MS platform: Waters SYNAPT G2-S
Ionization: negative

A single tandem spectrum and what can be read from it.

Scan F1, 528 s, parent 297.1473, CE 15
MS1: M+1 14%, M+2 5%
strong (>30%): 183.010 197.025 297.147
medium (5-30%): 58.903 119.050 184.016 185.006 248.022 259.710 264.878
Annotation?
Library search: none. Ranked ion formulas (unconfirmed): C19H21O3- 0.30; C11H25N2O5S- 0.16.
